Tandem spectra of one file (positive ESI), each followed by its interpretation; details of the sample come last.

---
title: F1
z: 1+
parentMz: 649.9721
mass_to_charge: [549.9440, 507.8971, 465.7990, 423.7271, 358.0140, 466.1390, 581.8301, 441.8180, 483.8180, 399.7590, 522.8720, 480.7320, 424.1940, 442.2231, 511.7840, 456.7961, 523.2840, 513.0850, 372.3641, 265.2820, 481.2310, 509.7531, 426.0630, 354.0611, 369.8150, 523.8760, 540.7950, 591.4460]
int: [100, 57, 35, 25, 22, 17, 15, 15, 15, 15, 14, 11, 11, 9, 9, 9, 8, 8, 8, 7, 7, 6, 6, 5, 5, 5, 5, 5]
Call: Reads as inorganic or metal-containing ion. Estimated probability 0.65. Elutes at 45.9 min.

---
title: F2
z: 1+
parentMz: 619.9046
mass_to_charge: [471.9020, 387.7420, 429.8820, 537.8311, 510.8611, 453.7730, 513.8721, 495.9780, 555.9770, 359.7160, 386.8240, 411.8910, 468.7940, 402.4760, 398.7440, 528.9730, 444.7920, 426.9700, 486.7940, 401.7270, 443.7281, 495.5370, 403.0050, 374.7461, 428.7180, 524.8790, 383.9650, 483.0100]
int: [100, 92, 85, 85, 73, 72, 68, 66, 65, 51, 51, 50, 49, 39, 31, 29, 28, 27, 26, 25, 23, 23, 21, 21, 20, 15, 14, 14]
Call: Reads as inorganic or metal-containing ion. Estimated probability 0.65. Elutes at 45.9 min.

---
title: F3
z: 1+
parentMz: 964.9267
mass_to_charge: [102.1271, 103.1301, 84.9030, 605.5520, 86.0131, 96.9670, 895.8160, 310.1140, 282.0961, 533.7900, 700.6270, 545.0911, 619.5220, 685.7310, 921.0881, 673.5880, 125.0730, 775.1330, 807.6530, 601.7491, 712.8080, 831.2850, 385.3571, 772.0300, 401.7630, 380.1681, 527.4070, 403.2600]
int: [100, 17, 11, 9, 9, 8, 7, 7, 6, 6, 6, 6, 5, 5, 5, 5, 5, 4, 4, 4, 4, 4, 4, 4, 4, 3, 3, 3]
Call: Ion formula probably C61H122NO6+. Estimated probability 0.81. Elutes at 46.0 min.

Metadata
Source: Homo sapiens
Acquired on: Orbitrap Eclipse
Study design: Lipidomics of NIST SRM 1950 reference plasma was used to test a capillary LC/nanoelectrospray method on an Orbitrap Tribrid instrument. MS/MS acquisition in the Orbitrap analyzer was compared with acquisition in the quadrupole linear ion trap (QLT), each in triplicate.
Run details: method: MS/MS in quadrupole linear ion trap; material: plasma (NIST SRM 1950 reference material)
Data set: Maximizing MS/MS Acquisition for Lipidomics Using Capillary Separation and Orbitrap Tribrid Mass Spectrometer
